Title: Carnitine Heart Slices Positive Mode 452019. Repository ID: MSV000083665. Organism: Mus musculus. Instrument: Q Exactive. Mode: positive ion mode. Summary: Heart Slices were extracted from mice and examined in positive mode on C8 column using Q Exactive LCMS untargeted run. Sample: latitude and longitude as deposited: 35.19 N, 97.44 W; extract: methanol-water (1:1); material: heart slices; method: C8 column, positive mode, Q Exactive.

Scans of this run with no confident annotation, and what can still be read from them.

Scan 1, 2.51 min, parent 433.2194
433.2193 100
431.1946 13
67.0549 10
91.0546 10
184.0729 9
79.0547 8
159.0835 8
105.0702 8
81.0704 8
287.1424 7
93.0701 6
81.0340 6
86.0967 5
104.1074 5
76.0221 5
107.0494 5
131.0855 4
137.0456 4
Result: Fragments with one fitting formula: 105.0702 C8H9+, 93.0701 C7H9+, 91.0546 C7H7+, 86.0967 C5H12N+, 81.0704 C6H9+, 81.0340 C5H5O+, 79.0547 C6H7+, 67.0549 C5H7+. Commonly read as 91.0546 (benzyl or tropylium), though other structures fit.

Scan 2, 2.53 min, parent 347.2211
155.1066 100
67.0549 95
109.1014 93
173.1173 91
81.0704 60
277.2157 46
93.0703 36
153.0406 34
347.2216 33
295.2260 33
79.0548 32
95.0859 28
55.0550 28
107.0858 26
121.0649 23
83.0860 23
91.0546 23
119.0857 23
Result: Fragment formulas: 155.1066 C9H15O2+, 67.0549 C5H7+. Tentative composition C19H32NaO4+.

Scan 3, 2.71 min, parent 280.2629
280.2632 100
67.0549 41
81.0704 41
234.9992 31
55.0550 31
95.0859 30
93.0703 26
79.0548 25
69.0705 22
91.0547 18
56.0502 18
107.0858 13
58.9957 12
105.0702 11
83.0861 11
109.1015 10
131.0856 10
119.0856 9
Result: Main product ions: 95.0859 C7H11+, 93.0703 C7H9+, 81.0704 C6H9+, 79.0548 C6H7+, 67.0549 C5H7+, 55.0550 C4H7+. A weak lead: SPB 18:2;O2, C18H35NO2, [M+H-H2O]+.

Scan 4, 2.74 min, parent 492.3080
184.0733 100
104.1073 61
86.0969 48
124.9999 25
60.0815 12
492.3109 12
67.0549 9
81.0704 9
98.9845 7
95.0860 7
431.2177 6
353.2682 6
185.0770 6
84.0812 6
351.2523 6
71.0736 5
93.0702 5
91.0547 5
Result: Fragment formulas: 124.9999 C2H6O4P+, 104.1073 C5H14NO+, 86.0969 C5H12N+, 60.0815 C3H10N+. A weak lead: LPC 16:2, C24H46NO7P, [M+H]+.

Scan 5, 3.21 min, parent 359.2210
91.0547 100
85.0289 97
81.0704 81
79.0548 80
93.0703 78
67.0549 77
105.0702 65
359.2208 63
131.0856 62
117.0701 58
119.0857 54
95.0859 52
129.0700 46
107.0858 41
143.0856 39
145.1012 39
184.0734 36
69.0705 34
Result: Fragments with one fitting formula: 131.0856 C10H11+, 105.0702 C8H9+, 93.0703 C7H9+, 91.0547 C7H7+, 85.0289 C4H5O2+, 81.0704 C6H9+, 79.0548 C6H7+, 67.0549 C5H7+. Commonly read as 91.0547 (benzyl or tropylium), though other structures fit.

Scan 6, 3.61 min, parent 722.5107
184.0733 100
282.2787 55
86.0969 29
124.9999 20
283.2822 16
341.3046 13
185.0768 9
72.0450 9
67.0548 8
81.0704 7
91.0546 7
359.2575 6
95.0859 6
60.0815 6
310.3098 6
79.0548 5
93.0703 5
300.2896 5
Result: Fragments: 341.3046 C21H41O3+, 282.2787 C18H36NO+, 124.9999 C2H6O4P+, 86.0969 C5H12N+, 72.0450 C3H6NO+, 67.0548 C5H7+. Tentative composition C41H73NO7P+. Class: Glycerophospholipids.

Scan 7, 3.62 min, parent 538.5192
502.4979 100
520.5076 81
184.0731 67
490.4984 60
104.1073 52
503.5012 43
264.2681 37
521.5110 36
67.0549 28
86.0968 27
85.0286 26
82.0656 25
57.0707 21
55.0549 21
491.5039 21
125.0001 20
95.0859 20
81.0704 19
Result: Fragments with one fitting formula: 104.1073 C5H14NO+, 95.0859 C7H11+, 86.0968 C5H12N+, 85.0286 C4H5O2+, 82.0656 C5H8N+, 67.0549 C5H7+, 57.0707 C4H9+, 55.0549 C4H7+. Commonly read as 104.1073 (choline), though other structures fit.

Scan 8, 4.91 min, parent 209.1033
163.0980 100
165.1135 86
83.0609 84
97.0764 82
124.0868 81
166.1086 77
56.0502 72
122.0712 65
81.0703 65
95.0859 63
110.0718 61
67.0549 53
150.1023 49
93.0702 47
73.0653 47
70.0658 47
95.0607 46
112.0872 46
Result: Tentative composition C9H13N4O2+. This scan alone may not settle the call.

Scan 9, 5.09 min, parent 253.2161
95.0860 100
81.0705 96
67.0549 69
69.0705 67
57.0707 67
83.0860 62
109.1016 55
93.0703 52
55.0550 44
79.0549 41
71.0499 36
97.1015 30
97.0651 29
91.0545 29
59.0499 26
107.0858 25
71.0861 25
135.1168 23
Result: Fragments with one fitting formula: 109.1016 C8H13+, 95.0860 C7H11+, 93.0703 C7H9+, 83.0860 C6H11+, 81.0705 C6H9+, 69.0705 C5H9+, 67.0549 C5H7+, 57.0707 C4H9+.

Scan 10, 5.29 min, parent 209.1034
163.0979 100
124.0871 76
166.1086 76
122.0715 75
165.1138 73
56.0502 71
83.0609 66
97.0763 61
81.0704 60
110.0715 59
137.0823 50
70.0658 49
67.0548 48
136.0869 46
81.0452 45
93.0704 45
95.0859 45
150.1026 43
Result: Composition C9H13N4O2+; not identified further. This scan alone may not settle the call.
Ranked candidates for C9H14N4O3 [M+H-H2O]+: Carnosine, NCCC(=O)NC(Cc1cnc[nH]1)C(=O)O, p=0.20; not listed, p=0.80

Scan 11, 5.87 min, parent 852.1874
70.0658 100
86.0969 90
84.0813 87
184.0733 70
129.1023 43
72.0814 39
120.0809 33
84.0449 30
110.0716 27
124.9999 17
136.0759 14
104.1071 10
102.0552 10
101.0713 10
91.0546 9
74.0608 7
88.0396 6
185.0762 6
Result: Fragments with one fitting formula: 120.0809 C8H10N+, 110.0716 C5H8N3+, 104.1071 C5H14NO+, 86.0969 C5H12N+, 84.0813 C5H10N+, 84.0449 C4H6NO+, 72.0814 C4H10N+, 70.0658 C4H8N+. Commonly read as 120.0809 (phenylalanine immonium), 110.0716 (histidine immonium), 84.0813 (lysine or pipecolate immonium), though other structures fit.

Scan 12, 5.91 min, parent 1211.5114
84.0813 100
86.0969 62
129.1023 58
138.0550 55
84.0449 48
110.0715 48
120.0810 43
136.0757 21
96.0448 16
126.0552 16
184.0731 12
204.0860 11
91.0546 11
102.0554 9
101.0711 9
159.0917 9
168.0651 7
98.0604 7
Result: Fragments with one fitting formula: 120.0810 C8H10N+, 110.0715 C5H8N3+, 102.0554 C4H8NO2+, 96.0448 C5H6NO+, 91.0546 C7H7+, 86.0969 C5H12N+, 84.0813 C5H10N+, 84.0449 C4H6NO+. Commonly read as 120.0810 (phenylalanine immonium), 110.0715 (histidine immonium), 84.0813 (lysine or pipecolate immonium), though other structures fit.

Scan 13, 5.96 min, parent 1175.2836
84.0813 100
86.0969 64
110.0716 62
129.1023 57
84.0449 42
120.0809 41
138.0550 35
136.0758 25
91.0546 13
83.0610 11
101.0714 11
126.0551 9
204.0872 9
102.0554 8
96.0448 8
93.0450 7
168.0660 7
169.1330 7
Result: Fragments with one fitting formula: 120.0809 C8H10N+, 110.0716 C5H8N3+, 101.0714 C4H9N2O+, 91.0546 C7H7+, 86.0969 C5H12N+, 84.0813 C5H10N+, 84.0449 C4H6NO+, 83.0610 C4H7N2+. Commonly read as 120.0809 (phenylalanine immonium), 110.0716 (histidine immonium), 84.0813 (lysine or pipecolate immonium), though other structures fit.

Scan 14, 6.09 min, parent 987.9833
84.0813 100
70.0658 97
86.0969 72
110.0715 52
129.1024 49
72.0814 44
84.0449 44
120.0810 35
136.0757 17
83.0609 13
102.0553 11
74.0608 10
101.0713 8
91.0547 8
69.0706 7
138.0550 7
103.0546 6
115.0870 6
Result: Fragments with one fitting formula: 120.0810 C8H10N+, 110.0715 C5H8N3+, 86.0969 C5H12N+, 84.0813 C5H10N+, 84.0449 C4H6NO+, 83.0609 C4H7N2+, 72.0814 C4H10N+, 70.0658 C4H8N+. Commonly read as 120.0810 (phenylalanine immonium), 110.0715 (histidine immonium), 86.0969 (leucine or isoleucine immonium), though other structures fit.

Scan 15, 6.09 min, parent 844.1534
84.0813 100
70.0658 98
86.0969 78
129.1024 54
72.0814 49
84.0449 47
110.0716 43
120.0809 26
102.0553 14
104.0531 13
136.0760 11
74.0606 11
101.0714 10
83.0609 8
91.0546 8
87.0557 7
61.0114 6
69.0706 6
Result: Fragments with one fitting formula: 120.0809 C8H10N+, 110.0716 C5H8N3+, 102.0553 C4H8NO2+, 86.0969 C5H12N+, 84.0813 C5H10N+, 84.0449 C4H6NO+, 72.0814 C4H10N+, 70.0658 C4H8N+. Commonly read as 120.0809 (phenylalanine immonium), 110.0716 (histidine immonium), 84.0813 (lysine or pipecolate immonium), though other structures fit.

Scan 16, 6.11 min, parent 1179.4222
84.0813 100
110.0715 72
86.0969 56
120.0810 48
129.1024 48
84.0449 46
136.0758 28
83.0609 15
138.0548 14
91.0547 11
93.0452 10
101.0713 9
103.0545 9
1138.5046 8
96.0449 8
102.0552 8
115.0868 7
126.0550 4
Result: Fragments with one fitting formula: 120.0810 C8H10N+, 110.0715 C5H8N3+, 93.0452 C5H5N2+, 91.0547 C7H7+, 86.0969 C5H12N+, 84.0813 C5H10N+, 84.0449 C4H6NO+, 83.0609 C4H7N2+. Commonly read as 120.0810 (phenylalanine immonium), 110.0715 (histidine immonium), 86.0969 (leucine or isoleucine immonium), though other structures fit.

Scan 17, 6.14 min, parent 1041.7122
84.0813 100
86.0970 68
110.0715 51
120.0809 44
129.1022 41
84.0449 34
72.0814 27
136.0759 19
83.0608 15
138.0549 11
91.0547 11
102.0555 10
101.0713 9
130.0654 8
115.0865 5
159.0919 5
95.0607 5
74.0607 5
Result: Fragments with one fitting formula: 120.0809 C8H10N+, 110.0715 C5H8N3+, 91.0547 C7H7+, 86.0970 C5H12N+, 84.0813 C5H10N+, 84.0449 C4H6NO+, 83.0608 C4H7N2+, 72.0814 C4H10N+. Commonly read as 120.0809 (phenylalanine immonium), 110.0715 (histidine immonium), 86.0970 (leucine or isoleucine immonium), though other structures fit.

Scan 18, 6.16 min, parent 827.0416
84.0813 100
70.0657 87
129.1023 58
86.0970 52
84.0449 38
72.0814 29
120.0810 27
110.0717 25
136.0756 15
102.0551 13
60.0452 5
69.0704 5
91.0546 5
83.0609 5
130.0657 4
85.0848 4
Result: Fragments with one fitting formula: 120.0810 C8H10N+, 110.0717 C5H8N3+, 102.0551 C4H8NO2+, 86.0970 C5H12N+, 84.0813 C5H10N+, 84.0449 C4H6NO+, 72.0814 C4H10N+, 70.0657 C4H8N+. Commonly read as 120.0810 (phenylalanine immonium), 110.0717 (histidine immonium), 86.0970 (leucine or isoleucine immonium), though other structures fit.
